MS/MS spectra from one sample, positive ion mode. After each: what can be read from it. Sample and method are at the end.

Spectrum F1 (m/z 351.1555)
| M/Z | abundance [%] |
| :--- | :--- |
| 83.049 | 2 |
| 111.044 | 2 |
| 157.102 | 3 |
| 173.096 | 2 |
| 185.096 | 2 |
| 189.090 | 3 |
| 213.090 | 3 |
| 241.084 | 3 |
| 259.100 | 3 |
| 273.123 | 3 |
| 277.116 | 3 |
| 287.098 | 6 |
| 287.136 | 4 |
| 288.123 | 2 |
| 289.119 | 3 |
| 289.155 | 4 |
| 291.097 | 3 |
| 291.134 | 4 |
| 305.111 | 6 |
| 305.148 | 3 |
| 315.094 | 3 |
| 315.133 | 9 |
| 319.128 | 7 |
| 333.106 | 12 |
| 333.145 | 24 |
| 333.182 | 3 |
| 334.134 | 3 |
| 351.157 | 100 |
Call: Tentative composition C17H23N2O6+. RT 154 s.

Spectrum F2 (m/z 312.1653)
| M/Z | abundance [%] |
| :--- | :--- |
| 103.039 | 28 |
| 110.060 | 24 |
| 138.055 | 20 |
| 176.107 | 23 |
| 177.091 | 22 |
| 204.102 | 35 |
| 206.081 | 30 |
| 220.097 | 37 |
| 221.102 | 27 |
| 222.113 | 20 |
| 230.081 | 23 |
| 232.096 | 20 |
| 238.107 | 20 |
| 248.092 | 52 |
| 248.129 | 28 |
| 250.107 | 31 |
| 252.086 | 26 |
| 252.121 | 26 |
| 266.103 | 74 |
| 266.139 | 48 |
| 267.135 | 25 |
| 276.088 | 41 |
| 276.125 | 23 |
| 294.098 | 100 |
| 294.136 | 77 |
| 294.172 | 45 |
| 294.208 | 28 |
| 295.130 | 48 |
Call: Ion formula C12H26NO8+; adduct and structure open. This scan alone may not settle the call. RT 156 s.

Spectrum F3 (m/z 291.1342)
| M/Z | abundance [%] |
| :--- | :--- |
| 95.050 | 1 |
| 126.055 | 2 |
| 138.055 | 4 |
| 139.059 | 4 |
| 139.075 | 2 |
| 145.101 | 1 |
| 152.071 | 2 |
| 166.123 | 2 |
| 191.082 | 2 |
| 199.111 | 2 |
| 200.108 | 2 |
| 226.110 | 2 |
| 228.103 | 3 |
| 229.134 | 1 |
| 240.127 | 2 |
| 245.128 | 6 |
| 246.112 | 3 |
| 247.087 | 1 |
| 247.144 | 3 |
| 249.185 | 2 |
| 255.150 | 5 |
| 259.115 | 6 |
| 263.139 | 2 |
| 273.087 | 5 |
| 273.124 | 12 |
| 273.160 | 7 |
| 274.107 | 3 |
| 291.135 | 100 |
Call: Tentative composition C15H19N2O4+. RT 156 s.

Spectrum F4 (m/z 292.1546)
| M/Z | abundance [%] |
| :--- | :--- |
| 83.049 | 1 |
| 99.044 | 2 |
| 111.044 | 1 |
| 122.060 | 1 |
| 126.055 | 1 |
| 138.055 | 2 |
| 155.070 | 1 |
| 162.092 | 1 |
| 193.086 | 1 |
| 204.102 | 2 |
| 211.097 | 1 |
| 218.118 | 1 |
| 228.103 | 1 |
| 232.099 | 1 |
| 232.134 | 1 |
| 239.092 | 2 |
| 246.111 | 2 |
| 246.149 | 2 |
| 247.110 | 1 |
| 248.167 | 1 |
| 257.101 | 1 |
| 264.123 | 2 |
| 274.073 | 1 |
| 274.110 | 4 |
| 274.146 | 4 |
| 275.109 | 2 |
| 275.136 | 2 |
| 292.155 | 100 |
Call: Main product ions: 264.123 C14H18NO4+, 246.149 C15H20NO2+, 228.103 C14H14NO2+, 204.102 C12H14NO2+, 138.055 C7H8NO2+, 99.044 C5H7O2+. Ion C16H22NO4+, likely [M+H]+ of C16H21NO4; structure open. RT 157 s.
Chance of each structure for C16H21NO4 [M+H]+: 4-cyano-4-(3,4-dimethoxyphenyl)-5-methylhexanoic acid, COc1ccc(C(C#N)(CCC(=O)O)C(C)C)cc1OC: 38%; CC(=O)c1ccc2c(c1)N(CCCO)C(=O)C(C(C)C)O2: 4%; other: 58%

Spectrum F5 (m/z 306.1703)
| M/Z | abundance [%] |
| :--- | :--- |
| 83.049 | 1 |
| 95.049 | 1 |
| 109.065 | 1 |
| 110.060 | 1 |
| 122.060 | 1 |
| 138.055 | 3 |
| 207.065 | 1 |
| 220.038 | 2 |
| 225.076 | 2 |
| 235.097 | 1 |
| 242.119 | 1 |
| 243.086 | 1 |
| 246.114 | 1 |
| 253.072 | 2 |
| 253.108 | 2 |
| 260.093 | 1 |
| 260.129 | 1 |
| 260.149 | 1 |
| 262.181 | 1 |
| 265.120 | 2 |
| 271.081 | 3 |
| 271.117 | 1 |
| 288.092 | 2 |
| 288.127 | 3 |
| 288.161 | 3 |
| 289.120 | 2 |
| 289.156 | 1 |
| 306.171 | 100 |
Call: Assigned ions: 138.055 C7H8NO2+, 122.060 C7H8NO+. Tentative composition C17H24NO4+. RT 157 s.

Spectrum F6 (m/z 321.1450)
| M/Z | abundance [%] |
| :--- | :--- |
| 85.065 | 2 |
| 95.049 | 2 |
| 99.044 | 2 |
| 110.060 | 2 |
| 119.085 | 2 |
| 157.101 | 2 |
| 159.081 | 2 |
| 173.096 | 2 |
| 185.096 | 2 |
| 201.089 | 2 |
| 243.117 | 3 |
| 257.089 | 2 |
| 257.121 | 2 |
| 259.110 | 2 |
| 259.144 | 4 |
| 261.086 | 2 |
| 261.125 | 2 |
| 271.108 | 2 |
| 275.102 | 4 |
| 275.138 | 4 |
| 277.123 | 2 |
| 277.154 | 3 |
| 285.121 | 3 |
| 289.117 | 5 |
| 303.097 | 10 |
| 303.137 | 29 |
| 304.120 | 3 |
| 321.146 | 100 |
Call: Tentative composition C16H21N2O5+. This ion alone may not settle the call. RT 160 s.

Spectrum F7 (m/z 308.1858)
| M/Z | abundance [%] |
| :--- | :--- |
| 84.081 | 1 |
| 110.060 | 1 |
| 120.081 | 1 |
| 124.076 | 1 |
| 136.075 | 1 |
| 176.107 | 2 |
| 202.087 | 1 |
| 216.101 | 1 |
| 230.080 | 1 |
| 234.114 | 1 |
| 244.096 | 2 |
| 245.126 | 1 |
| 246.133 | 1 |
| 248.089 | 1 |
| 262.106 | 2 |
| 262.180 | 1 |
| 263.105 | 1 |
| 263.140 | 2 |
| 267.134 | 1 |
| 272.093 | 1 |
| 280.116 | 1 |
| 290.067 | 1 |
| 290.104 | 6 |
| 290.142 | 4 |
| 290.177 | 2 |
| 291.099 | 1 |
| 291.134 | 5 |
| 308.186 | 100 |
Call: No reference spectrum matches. No confident formula. Losses from the precursor: CH2O2 to 262.180. Small ions: 136.075 C8H10NO+, 124.076 C7H10NO+, 120.081 C8H10N+, 110.060 C6H8NO+, 84.081 C5H10N+. RT 161 s.

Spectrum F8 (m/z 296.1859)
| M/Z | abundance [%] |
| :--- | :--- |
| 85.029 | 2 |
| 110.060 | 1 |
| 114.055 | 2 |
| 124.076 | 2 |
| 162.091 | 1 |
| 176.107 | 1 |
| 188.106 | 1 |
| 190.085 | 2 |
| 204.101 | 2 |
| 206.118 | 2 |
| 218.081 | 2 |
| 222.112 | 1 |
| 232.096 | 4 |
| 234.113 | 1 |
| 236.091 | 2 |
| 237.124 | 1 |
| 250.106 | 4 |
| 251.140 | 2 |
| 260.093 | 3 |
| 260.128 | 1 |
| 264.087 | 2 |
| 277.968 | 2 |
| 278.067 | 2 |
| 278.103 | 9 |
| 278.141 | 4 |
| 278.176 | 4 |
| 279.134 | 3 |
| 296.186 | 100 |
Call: Tentative composition C16H26NO4+. RT 162 s.

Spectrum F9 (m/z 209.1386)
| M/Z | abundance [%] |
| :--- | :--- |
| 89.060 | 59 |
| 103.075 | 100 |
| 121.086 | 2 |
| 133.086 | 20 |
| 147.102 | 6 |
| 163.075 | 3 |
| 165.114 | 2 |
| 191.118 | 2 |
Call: Assigned ions: 133.086 C6H13O3+, 103.075 C5H11O2+, 89.060 C4H9O2+. Likely COCCOCCOCCOCCO (C9H20O5, [M+H]+). RT 163 s.
Chance of each structure for C9H20O5 [M+H]+: COCCOCCOCCOCCO: 82%; other: 18%

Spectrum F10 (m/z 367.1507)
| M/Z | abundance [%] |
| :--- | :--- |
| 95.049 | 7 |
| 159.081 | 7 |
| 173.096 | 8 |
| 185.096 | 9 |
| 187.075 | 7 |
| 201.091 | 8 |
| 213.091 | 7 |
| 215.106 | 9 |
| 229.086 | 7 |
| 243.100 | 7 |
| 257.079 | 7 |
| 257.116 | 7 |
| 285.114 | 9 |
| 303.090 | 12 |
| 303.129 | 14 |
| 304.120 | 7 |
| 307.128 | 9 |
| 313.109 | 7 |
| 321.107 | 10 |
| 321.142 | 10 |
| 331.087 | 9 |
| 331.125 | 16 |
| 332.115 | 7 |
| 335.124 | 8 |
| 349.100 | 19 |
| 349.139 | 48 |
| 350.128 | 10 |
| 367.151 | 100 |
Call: Tentative composition C17H23N2O7+. This spectrum alone may not be enough to confirm it. RT 164 s.

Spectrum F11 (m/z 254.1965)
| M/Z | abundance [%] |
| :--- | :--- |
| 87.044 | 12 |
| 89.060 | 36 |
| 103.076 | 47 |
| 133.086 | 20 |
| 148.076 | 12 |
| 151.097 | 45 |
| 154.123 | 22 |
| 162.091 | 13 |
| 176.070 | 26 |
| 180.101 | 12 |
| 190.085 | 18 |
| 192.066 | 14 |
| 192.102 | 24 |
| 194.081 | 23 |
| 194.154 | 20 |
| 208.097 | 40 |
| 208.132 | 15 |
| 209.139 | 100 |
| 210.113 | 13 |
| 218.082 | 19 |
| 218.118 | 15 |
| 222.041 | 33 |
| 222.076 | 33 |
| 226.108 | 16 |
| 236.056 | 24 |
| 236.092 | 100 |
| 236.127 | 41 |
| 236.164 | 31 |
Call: Assigned ions: 209.139 C9H21O5+, 151.097 C6H15O4+, 103.076 C5H11O2+, 89.060 C4H9O2+. Tentative composition C11H28NO5+. RT 165 s.

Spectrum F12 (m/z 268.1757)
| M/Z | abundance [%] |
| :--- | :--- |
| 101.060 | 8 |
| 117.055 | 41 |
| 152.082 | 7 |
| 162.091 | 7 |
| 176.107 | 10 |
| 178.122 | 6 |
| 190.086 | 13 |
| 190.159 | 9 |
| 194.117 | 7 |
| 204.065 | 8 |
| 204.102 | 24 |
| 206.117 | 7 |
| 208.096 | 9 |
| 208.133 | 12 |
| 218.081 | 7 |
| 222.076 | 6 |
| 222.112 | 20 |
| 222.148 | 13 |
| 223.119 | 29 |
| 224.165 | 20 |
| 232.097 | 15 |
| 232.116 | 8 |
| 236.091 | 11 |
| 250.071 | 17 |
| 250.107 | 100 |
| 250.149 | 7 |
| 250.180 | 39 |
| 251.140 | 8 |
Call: Ion formula C11H26NO6+; adduct and structure open. This scan alone may not settle the call. RT 167 s.

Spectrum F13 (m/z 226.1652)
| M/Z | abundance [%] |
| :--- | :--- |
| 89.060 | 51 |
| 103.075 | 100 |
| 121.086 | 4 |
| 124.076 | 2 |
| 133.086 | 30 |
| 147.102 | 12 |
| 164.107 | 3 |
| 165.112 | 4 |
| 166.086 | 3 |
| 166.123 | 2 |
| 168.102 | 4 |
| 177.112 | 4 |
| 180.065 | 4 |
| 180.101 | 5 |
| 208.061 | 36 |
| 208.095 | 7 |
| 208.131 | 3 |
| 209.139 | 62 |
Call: Fragment formulas: 209.139 C9H21O5+, 103.075 C5H11O2+, 89.060 C4H9O2+. Likely COCCOCCOCCOCCO (C9H20O5, [M+NH4]+). Class: Organooxygen compounds. RT 167 s.
Chance of each structure for C9H20O5 [M+NH4]+: COCCOCCOCCOCCO: 71%; other: 29%

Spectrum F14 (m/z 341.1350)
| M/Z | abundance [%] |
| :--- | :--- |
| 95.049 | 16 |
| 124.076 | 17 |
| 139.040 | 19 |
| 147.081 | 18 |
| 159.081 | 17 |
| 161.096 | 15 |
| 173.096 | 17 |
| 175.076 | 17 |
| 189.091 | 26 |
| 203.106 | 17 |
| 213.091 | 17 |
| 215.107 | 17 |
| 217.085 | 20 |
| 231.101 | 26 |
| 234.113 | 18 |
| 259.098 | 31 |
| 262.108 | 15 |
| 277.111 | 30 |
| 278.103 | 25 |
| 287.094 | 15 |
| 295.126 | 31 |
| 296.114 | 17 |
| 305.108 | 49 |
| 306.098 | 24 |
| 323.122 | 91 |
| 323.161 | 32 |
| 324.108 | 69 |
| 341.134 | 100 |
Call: Fragment formulas: 324.108 C15H18NO7+, 231.101 C14H15O3+, 189.091 C12H13O2+. Ion formula C15H21N2O7+; adduct and structure open. RT 168 s.

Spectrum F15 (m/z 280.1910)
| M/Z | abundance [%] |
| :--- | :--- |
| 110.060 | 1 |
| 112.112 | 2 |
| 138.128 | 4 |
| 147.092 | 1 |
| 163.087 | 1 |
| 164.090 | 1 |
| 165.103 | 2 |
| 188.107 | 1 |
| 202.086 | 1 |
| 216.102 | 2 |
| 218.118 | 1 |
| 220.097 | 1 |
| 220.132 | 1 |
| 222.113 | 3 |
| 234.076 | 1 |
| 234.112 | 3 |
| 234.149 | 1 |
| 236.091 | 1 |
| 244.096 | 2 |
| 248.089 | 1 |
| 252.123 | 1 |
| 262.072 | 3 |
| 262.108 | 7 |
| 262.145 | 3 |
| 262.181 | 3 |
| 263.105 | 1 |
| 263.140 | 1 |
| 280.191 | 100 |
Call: Tentative composition C16H26NO3+. This scan alone may not settle the call. RT 169 s.

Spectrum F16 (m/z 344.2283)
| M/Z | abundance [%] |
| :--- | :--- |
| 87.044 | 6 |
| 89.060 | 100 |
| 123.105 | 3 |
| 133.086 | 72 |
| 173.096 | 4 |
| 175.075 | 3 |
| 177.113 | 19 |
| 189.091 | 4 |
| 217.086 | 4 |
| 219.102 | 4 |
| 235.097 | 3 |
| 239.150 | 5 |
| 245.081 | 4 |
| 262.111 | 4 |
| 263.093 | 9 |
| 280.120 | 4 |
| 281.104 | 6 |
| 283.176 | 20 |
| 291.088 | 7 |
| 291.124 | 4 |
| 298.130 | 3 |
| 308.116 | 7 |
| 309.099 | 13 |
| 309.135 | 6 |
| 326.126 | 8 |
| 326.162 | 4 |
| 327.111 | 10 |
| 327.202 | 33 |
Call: [M+NH4]+ of C14H30O8; probably heptaethylene glycol, OCCOCCOCCOCCOCCOCCOCCO or a near isomer. RT 171 s.

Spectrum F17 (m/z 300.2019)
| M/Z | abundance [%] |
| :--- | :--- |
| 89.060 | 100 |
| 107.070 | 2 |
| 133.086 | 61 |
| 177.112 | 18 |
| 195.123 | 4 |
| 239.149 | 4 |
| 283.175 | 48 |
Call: Peaks explained: 283.175 C12H27O7+, 133.086 C6H13O3+, 89.060 C4H9O2+. Likely Hexaethylene glycol, OCCOCCOCCOCCOCCOCCO (C12H26O7, [M+NH4]+). Class: Organooxygen compounds. RT 172 s.
Chance of each structure for C12H26O7 [M+NH4]+: Hexaethylene glycol, OCCOCCOCCOCCOCCOCCO: 77%; other: 23%

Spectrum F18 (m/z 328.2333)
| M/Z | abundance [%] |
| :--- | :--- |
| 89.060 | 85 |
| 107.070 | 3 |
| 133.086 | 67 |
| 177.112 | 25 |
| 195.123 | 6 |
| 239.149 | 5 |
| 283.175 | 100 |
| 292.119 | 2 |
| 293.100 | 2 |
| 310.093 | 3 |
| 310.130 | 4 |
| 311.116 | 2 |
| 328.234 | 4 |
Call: Tentatively CCOCCOCCOCCOCCOCCOCCO (C14H30O7, [M+NH4]+). Class: Organooxygen compounds. RT 172 s.
Chance of each structure for C14H30O7 [M+NH4]+: CCOCCOCCOCCOCCOCCOCCO: 63%; other: 37%

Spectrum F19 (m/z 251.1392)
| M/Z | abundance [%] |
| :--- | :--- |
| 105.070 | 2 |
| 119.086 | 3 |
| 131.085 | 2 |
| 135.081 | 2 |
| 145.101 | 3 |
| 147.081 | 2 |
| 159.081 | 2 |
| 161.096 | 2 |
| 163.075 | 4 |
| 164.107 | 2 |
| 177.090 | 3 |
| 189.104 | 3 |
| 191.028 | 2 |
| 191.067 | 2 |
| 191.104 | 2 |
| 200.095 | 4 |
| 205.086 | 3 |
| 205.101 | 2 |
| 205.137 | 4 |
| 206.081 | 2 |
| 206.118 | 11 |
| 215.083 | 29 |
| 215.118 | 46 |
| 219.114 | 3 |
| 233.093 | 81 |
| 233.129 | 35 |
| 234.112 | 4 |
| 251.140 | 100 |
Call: Fragments: 233.129 C13H17N2O2+, 215.118 C13H15N2O+, 206.118 C12H16NO2+. Ion C13H19N2O3+, likely [M+H]+ of C13H18N2O3; structure open. RT 173 s.

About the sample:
Source given for the study: environmental samples
Acquired on: Q Exactive
This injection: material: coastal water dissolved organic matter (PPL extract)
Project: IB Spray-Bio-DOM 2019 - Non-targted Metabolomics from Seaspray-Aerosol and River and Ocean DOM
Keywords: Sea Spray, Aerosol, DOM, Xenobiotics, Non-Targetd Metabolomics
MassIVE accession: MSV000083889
